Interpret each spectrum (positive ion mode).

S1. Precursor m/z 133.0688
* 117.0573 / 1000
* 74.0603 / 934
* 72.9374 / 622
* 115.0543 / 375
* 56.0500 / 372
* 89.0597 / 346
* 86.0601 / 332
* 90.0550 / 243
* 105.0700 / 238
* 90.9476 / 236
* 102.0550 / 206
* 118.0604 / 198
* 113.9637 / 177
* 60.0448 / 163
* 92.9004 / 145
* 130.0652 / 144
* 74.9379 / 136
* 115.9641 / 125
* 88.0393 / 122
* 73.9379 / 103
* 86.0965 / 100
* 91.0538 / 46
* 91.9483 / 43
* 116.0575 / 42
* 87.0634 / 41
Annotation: Ion formula C5H10NO3+; adduct and structure open. The selected precursor is its M+1 isotope peak. It comes off at 57 s.

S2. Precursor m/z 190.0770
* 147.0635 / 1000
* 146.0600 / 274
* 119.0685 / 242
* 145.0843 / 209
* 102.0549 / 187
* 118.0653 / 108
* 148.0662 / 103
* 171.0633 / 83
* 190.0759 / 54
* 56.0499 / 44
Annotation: Likely siloxane background ion. It comes off at 59 s.

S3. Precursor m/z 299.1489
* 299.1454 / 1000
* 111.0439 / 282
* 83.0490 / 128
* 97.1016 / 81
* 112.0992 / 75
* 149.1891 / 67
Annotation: Formula candidates: C15H23O6+, score 0.67. The first would be C15H22O6 as [M+H]+. Assuming C15H23O6+: assigned ions: 111.0439 C6H7O2+, 97.1016 C7H13+, 83.0490 C5H7O+. It comes off at 233 s.

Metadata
Source: Rattus norvegicus
Acquired on: Q Exactive
Preparation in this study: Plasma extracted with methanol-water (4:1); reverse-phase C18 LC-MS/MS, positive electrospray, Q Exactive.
This injection: treatment: control diet; latitude and longitude as deposited: 40.10 N, 102.50 W; time: day 60; material: blood plasma; method: C18 reverse phase, positive mode, Q Exactive; strain: Sprague-Dawley; light cycle: normal light-dark; extract: methanol-water (4:1)
Title: ONR Primary - Rat - plasma
Tags: GNPS, ONR, sleep, metabolomics
Accession: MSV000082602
